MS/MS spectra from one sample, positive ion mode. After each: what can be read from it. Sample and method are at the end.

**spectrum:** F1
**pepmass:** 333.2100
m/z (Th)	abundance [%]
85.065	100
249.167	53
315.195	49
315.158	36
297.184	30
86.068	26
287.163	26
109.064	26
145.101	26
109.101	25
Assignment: Fragments with one fitting formula: 109.101 C8H13+, 109.064 C7H9O+, 85.065 C5H9O+. Eluted at 495 s.

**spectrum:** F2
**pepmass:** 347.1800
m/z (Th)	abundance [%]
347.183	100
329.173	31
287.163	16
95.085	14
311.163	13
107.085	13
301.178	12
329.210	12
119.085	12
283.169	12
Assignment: Fragments with one fitting formula: 119.085 C9H11+, 107.085 C8H11+, 95.085 C7H11+. Eluted at 501 s.

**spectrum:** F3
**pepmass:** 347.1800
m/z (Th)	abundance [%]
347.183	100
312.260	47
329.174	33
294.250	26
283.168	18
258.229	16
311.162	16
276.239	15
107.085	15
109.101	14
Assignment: Fragments with one fitting formula: 109.101 C8H13+, 107.085 C8H11+. Eluted at 468 s.

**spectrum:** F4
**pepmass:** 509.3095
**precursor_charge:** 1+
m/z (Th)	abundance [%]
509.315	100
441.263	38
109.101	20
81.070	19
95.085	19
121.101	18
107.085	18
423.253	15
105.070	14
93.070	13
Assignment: Ranked ion formulas (unconfirmed): C28H45O8+ (score 0.84, explains 96%). If C28H45O8+: peaks explained: 441.263 C27H37O5+, 423.253 C27H35O4+, 109.101 C8H13+, 107.085 C8H11+, 105.070 C8H9+, 95.085 C7H11+, 93.070 C7H9+, 81.070 C6H9+. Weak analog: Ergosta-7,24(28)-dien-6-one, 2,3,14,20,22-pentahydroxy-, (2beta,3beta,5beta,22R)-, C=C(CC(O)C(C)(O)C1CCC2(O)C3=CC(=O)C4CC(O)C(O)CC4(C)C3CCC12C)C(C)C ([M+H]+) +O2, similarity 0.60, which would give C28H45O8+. Eluted at 620 s.

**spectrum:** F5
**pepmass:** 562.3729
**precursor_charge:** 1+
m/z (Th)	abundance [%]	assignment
104.107	100	C5H14NO+
562.373	78	C32H52NO7+ precursor
132.101	22	C6H14NO2+
178.107	5	C7H16NO4+
86.096	4	C5H12N+
Assignment: Tentative composition C32H52NO7+. Likely class: Glycerolipids. Eluted at 606 s.

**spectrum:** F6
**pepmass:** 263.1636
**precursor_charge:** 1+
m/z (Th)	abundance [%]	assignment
245.226	100
263.164	42	C16H23O3+ precursor
145.101	32
119.085	27	C9H11+
175.148	19	C13H19+ (loss of C3H4O3)
95.085	17	C7H11+
107.085	16	C8H11+
245.154	16	C16H21O2+ (loss of H2O)
105.070	16	C8H9+
109.101	16	C8H13+
Assignment: The ion is C16H23O3+. Eluted at 562 s.

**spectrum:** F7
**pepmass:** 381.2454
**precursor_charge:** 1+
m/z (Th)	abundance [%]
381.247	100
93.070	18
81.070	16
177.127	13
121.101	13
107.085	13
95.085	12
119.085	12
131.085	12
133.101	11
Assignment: Ranked ion formulas (unconfirmed): C22H37O3S+ (score 0.51, explains 100%). If C22H37O3S+: fragments: 177.127 C12H17O+, 131.085 C10H11+, 119.085 C9H11+, 107.085 C8H11+, 95.085 C7H11+, 93.070 C7H9+, 81.070 C6H9+. Eluted at 499 s.

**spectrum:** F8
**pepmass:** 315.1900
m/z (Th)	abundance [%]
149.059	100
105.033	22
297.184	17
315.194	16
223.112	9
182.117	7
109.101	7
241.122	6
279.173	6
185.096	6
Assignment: Probably not a sample metabolite as such: calcium adduct ion, CaC15H33NOS+. Eluted at 593 s.

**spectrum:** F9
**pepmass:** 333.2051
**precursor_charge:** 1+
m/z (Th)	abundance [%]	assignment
149.059	100	C9H9O2+
150.063	98
333.204	25	C20H29O4+ precursor
167.143	22	C11H19O+
105.033	13	C7H5O+
315.194	11	C20H27O3+ (loss of H2O)
287.199	8	C19H27O2+ (loss of CH2O2)
106.036	8
242.189	7
107.085	6	C8H11+
Assignment: C20H29O4+; most likely C20H28O4 as [M+H]+. No structure assigned. Eluted at 594 s.

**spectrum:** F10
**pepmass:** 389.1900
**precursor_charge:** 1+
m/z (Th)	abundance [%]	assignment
389.192	100	C20H30NaO6+ precursor
371.184	13	C20H28NaO5+ (loss of H2O)
95.085	10	C7H11+
107.085	9	C8H11+
109.101	9	C8H13+
133.101	9
93.070	8	C7H9+
119.086	8	C9H11+
95.049	8	C6H7O+
145.101	8
Assignment: Tentative composition C20H30NaO6+. Eluted at 498 s.

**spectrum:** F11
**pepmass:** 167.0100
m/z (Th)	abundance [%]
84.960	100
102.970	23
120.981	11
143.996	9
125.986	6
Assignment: Probably not a sample metabolite as such: calcium adduct ion, CaC3H8N2O2Na+. Eluted at 545 s.

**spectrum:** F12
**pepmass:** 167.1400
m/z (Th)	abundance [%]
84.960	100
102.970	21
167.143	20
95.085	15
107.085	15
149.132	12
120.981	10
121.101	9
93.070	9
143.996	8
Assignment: Tentative composition C11H19O+. Much of the strong signal is not assigned to this ion. Eluted at 589 s.

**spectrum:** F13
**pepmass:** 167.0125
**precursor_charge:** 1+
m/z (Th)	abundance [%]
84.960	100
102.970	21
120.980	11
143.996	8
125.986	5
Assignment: Reads as inorganic or metal-containing ion. Eluted at 490 s.

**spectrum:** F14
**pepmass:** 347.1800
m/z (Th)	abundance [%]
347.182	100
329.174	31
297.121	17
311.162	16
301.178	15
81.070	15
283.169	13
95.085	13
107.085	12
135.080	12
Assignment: Fragments with one fitting formula: 135.080 C9H11O+, 107.085 C8H11+, 95.085 C7H11+, 81.070 C6H9+. Eluted at 507 s.

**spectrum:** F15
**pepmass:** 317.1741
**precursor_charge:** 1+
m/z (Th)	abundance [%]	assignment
317.173	100	C19H25O4+ precursor
299.199	37
299.163	36	C19H23O3+ (loss of H2O)
105.070	34	C8H9+
271.168	24	C18H23O2+ (loss of CH2O2)
119.085	21	C9H11+
147.080	20	C10H11O+
121.101	18
107.085	18	C8H11+
95.085	18	C7H11+
Assignment: The ion is C19H25O4+. Eluted at 567 s.

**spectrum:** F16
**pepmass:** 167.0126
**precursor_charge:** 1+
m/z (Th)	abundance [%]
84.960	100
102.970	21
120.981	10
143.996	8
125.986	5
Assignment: Reads as inorganic or metal-containing ion. Eluted at 502 s.

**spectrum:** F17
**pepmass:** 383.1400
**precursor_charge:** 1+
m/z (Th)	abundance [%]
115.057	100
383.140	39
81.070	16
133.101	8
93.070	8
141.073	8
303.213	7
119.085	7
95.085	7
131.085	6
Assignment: Fragments with one fitting formula: 131.085 C10H11+, 119.085 C9H11+, 95.085 C7H11+, 93.070 C7H9+, 81.070 C6H9+. Eluted at 525 s.

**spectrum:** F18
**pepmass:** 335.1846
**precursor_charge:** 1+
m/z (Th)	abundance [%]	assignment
335.183	100	C19H27O5+ precursor
317.174	65	C19H25O4+ (loss of H2O)
275.163	46	C17H23O3+ (loss of C2H4O2)
317.210	29
107.085	28	C8H11+
109.101	27	C8H13+
119.085	26	C9H11+
271.169	26	C18H23O2+ (loss of CH2O2 + H2O)
145.101	24
95.085	23	C7H11+
Assignment: C19H27O5+; most likely C19H26O5 as [M+H]+. No structure assigned. Eluted at 509 s.

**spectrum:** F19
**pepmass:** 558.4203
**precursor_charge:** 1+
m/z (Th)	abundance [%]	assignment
117.091	100	C6H13O2+
175.132	42	C9H19O3+
115.075	16	C6H11O2+
233.174	14	C12H25O4+
291.215	6	C15H31O5+
101.096	6	C6H13O+
99.080	5	C6H11O+
447.348	5
97.064	5	C6H9O+
81.070	4
Assignment: [M+NH4]+ of C27H56O10; best candidate, uncertain: PPG (9), CC(O)COC(C)COC(C)COC(C)COC(C)COC(C)COC(C)COC(C)COC(C)CO. Likely class: Organooxygen compounds. Eluted at 509 s.
Possible structures for C27H56O10 [M+NH4]+ (probability): PPG (9), CC(O)COC(C)COC(C)COC(C)COC(C)COC(C)COC(C)COC(C)COC(C)CO, p=67%; something else, p=33%

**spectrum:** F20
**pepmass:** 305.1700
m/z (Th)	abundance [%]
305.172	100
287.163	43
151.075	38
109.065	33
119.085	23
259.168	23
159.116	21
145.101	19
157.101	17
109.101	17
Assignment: Probably not a sample metabolite as such: calcium adduct ion, CaC13H31NO2S+. Eluted at 498 s.

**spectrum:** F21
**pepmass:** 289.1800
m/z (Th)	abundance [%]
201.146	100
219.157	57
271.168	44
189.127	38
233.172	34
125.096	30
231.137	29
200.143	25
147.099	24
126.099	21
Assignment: Mass differences fit H2O to 271.168. Fragments with one fitting formula: 125.096 C8H13O+. Eluted at 586 s.

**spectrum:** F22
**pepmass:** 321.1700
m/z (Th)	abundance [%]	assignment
321.167	100	C18H25O5+ precursor
303.158	44	C18H23O4+ (loss of H2O)
303.194	27
285.184	27
275.163	25	C17H23O3+ (loss of CH2O2)
107.085	25	C8H11+
261.148	23	C16H21O3+ (loss of C2H4O2)
304.162	23
119.085	23	C9H11+
159.117	23	C12H15+
Assignment: C18H25O5+; most likely C18H24O5 as [M+H]+. No structure assigned. Eluted at 468 s.

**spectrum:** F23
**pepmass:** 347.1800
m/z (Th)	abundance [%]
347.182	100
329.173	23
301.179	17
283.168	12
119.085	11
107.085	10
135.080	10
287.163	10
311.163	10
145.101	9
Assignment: Fragments with one fitting formula: 135.080 C9H11O+, 119.085 C9H11+, 107.085 C8H11+. Eluted at 526 s.

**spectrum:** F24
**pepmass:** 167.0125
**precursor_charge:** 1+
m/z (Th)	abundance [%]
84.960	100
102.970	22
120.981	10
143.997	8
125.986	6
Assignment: Reads as inorganic or metal-containing ion. Eluted at 478 s.

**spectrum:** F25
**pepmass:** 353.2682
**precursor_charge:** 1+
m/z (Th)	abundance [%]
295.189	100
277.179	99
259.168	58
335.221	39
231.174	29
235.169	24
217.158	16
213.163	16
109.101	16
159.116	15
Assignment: The ion is C21H37O4+. This scan alone may not settle the call. Much of the strong signal is not assigned to this ion. Eluted at 590 s.

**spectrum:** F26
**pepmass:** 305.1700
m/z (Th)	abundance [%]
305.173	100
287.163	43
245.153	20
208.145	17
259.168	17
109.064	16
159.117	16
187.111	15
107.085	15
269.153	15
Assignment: Fragments with one fitting formula: 109.064 C7H9O+, 107.085 C8H11+. Eluted at 491 s.

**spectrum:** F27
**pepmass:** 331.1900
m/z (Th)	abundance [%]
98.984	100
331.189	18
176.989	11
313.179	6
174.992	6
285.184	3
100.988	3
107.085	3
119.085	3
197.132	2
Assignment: The ion is C20H27O4+. Much of the strong signal is not assigned to this ion. Eluted at 556 s.

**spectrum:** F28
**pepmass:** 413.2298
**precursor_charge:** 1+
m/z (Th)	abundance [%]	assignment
413.227	100	C18H38O8P+ precursor
109.101	49	C8H13+
95.085	47	C7H11+
81.070	42	C6H9+
107.085	41	C8H11+
119.085	31	C9H11+
133.101	31
121.101	30
93.070	25	C7H9+
145.101	25
Assignment: C18H38O8P+; most likely C18H37O8P as [M+H]+. No structure assigned. This scan alone may not settle the call. Eluted at 623 s.
Possible structures for C18H37O8P [M+H]+ (probability): CCCCOCCOP(=O)(OCCOCCCC)OCC(=O)OCCCC (in silico), p=14%; something else, p=86%

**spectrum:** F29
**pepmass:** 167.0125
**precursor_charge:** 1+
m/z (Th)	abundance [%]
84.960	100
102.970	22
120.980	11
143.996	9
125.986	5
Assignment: Reads as inorganic or metal-containing ion. Eluted at 533 s.

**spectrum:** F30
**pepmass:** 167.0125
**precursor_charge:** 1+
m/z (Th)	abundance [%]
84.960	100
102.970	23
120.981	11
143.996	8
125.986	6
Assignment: Reads as inorganic or metal-containing ion. Eluted at 527 s.

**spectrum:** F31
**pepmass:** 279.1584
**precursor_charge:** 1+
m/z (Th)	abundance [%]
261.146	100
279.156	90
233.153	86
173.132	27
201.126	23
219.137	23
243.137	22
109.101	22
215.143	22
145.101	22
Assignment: Mass differences fit 2 H2O to 243.137, CH2O2 to 233.153, C2H4O2 to 219.137, CH2O2 + H2O to 215.143. Fragments with one fitting formula: 173.132 C13H17+, 109.101 C8H13+. Eluted at 477 s.

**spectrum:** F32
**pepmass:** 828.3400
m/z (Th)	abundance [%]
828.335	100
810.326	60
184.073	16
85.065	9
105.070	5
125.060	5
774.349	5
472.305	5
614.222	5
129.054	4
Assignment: Fragments with one fitting formula: 129.054 C6H9O3+, 125.060 C7H9O2+, 105.070 C8H9+, 85.065 C5H9O+. Eluted at 600 s.

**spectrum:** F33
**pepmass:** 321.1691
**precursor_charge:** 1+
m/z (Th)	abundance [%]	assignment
321.168	100	C18H25O5+ precursor
303.158	49	C18H23O4+ (loss of H2O)
303.194	39
119.085	32	C9H11+
275.164	30	C17H23O3+ (loss of CH2O2)
243.137	26	C16H19O2+ (loss of C2H6O3)
261.148	25	C16H21O3+ (loss of C2H4O2)
145.101	25
121.101	24
133.101	24
Assignment: C18H25O5+; most likely C18H24O5 as [M+H]+. No structure assigned. Eluted at 487 s.

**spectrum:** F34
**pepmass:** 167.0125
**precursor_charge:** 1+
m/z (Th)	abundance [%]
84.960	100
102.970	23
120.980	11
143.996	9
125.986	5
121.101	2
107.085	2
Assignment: Reads as inorganic or metal-containing ion. Eluted at 472 s.
